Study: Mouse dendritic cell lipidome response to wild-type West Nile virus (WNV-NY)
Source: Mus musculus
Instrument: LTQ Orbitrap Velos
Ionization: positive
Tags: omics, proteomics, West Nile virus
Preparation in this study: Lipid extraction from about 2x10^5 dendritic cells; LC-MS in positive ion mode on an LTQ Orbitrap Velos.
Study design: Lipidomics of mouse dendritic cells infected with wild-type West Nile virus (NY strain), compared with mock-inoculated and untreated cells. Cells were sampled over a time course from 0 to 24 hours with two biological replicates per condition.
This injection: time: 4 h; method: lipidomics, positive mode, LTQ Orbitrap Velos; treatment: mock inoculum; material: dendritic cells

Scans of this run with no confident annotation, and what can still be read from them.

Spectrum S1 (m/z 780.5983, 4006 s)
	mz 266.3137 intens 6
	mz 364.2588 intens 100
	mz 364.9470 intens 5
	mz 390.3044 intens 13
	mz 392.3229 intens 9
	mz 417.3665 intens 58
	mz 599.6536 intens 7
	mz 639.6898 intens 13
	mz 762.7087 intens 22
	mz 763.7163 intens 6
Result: Best ion formula, uncertain: C45H83NO7P+. Class: Glycerophospholipids. (p = 0.83).
Peak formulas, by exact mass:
390.3044 C24H40NO3+
392.3229 C24H42NO3+
599.6536 C43H83+

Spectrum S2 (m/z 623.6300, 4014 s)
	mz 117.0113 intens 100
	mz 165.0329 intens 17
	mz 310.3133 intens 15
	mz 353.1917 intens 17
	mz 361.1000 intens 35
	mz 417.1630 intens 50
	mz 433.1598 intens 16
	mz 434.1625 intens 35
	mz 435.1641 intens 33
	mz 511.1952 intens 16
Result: No formula scored well. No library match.

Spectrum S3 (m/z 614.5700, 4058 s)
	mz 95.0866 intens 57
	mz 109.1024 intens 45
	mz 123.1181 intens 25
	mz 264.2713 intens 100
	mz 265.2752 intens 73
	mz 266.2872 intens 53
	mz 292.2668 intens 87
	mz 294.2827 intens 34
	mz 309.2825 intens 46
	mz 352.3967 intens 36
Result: Low-mass fragments fit 123.1181 C9H15+, 109.1024 C8H13+, 95.0866 C7H11+. No formula scored well. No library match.

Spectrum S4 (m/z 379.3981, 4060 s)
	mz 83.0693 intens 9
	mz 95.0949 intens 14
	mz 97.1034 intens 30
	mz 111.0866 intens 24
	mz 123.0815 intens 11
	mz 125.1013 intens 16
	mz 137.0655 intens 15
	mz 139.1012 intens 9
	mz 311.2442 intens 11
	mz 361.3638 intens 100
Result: Composition C26H51O+; not identified further. A better scan would help confirm this. Much of the strong signal is not assigned to this ion.

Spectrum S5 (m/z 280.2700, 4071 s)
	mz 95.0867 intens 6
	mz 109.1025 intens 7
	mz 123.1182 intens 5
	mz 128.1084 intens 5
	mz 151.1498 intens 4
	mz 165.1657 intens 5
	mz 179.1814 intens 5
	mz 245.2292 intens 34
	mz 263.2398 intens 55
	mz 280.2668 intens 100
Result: No formula scored well. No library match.

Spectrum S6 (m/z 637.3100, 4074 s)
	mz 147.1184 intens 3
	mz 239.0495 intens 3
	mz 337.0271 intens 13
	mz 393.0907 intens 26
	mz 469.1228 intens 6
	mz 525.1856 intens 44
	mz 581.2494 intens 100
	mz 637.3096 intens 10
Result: Losses from the precursor: C4H8 to 581.2494. Ranked ion formulas (unconfirmed): C27H50NaO15+, score 0.12. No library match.

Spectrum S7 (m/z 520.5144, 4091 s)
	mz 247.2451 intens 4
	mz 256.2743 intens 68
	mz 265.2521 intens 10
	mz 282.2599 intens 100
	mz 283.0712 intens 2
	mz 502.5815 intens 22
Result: Composition C34H66NO2+; not identified further. Class: Fatty Acyls. A better scan would help confirm this. (p = 0.97).
Peak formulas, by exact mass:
247.2451 C18H31+

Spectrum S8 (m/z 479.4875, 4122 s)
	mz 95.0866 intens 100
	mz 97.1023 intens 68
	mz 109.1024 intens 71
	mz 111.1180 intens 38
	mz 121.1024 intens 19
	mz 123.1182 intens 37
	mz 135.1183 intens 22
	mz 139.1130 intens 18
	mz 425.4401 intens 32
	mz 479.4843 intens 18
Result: Best ion formula, uncertain: C32H63O2+. (p = 0.58).
Peak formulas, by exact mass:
95.0866 C7H11+
97.1023 C7H13+
109.1024 C8H13+
111.1180 C8H15+
121.1024 C9H13+
123.1182 C9H15+
135.1183 C10H15+
139.1130 C9H15O+
425.4401 C28H57O2+ loss of C4H6
479.4843 C32H63O2+ precursor

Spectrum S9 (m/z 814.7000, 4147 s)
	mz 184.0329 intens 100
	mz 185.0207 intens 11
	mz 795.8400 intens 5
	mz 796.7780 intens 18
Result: Best ion formula, uncertain: C51H92NO6+.

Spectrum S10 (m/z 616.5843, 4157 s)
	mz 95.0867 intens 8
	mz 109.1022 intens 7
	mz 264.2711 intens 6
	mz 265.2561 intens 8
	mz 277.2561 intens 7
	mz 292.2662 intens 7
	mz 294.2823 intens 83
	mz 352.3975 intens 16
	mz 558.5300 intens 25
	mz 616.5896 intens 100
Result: Low-mass fragments fit 109.1022 C8H13+, 95.0867 C7H11+. No formula scored well. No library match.

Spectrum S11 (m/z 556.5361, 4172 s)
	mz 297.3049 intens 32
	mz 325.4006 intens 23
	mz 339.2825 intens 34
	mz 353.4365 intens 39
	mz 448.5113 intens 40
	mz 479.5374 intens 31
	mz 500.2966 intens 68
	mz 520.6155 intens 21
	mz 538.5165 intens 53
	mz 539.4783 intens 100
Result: Best ion formula, uncertain: C34H70NO4+.

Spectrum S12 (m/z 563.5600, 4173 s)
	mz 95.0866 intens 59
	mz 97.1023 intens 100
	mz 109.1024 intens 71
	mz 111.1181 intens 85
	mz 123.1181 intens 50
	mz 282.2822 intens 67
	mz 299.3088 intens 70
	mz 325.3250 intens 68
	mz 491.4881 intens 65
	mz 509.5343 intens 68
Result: Best ion formula, uncertain: C36H71N2O2+. (p = 0.81).
Peak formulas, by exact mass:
95.0866 C7H11+
97.1023 C7H13+
109.1024 C8H13+
111.1181 C8H15+
123.1181 C9H15+
282.2822 C18H36NO+
299.3088 C18H39N2O+
325.3250 C20H41N2O+
491.4881 C33H63O2+ loss of C3H8N2
509.5343 C34H69O2+ loss of C2H2N2

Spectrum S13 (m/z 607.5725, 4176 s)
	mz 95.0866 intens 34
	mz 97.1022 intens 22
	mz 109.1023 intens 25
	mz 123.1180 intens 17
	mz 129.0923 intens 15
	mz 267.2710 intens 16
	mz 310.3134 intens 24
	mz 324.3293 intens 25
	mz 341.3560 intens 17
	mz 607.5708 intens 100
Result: Best ion formula, uncertain: C39H75O4+. (p = 0.68).
Peak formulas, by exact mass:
95.0866 C7H11+
97.1022 C7H13+
109.1023 C8H13+
123.1180 C9H15+
129.0923 C7H13O2+
267.2710 C18H35O+
607.5708 C39H75O4+ precursor

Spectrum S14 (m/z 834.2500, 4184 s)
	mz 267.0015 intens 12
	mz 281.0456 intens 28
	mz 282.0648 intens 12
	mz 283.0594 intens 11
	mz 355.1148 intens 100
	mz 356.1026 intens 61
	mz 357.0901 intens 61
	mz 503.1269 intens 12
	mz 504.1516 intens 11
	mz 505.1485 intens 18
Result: Reads as siloxane background ion. A better scan would help confirm this. (p = 0.93)

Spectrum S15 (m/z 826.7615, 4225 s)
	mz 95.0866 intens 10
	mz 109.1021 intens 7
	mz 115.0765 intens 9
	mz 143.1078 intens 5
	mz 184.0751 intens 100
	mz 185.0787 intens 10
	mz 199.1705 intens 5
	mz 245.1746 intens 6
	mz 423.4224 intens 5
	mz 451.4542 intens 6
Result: Low-mass fragments fit 109.1021 C8H13+, 95.0866 C7H11+. No formula scored well. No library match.
